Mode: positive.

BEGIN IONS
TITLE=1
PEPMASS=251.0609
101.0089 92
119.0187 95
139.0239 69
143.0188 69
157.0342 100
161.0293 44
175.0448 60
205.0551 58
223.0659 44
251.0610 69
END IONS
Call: Losses from the precursor: CO to 223.0659, CH2O2 to 205.0551, C5H8O4 to 119.0187. Observed at 0.7 min.

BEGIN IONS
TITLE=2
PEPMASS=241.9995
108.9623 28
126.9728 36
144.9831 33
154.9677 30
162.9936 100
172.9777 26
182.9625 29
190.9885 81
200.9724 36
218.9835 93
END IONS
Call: Reads as inorganic or metal-containing ion. Observed at 0.5 min.

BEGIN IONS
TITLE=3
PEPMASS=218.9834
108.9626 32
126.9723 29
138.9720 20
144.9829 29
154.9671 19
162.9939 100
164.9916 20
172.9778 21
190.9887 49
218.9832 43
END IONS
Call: Reads as inorganic or metal-containing ion. Observed at 0.5 min.

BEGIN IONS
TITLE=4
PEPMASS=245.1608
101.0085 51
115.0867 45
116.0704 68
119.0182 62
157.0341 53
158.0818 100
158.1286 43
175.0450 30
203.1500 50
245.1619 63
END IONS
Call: Losses from the precursor: C2H2O to 203.1500. Low-mass fragments fit 158.1286 C7H16N3O+, 158.0818 C7H12NO3+, 116.0704 C5H10NO2+, 115.0867 C5H11N2O+. Observed at 0.7 min.

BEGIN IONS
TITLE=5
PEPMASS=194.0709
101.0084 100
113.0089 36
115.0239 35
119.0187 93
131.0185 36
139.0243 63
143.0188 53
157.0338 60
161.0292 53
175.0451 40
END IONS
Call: Not annotated. Observed at 0.7 min.

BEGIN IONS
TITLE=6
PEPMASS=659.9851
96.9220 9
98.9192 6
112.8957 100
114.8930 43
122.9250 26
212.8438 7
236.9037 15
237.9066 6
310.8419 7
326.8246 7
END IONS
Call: Reads as inorganic or metal-containing ion. Observed at 0.5 min.

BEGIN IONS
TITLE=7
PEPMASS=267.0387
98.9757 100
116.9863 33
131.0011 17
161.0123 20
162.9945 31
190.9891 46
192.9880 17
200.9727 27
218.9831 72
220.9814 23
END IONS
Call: Reads as inorganic or metal-containing ion. Observed at 0.7 min.

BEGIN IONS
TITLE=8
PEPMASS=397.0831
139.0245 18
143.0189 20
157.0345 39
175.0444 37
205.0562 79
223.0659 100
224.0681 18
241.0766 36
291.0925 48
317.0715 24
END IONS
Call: Tentative formulas, best first: C18H16F3N2O3S+ 0.51. Top candidate: [M+H]+ of C18H15F3N2O3S. Under C18H16F3N2O3S+: main product ions: 317.0715 C16H11F2N2O3+, 223.0659 C14H8FN2+, 205.0562 C11H7F2N2+. Observed at 0.7 min.

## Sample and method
Species: Sargassum
Acquired on: maXis
Preparation in this study: 50% methanol/water extracts of dried seaweed; LC-MS/MS on a Bruker maXis qTOF.
Material: seaweed thallus
Extract: 50% methanol/water
Study: Macroalgae samples from Kona, HI
Keywords: seaweed, macroalgae
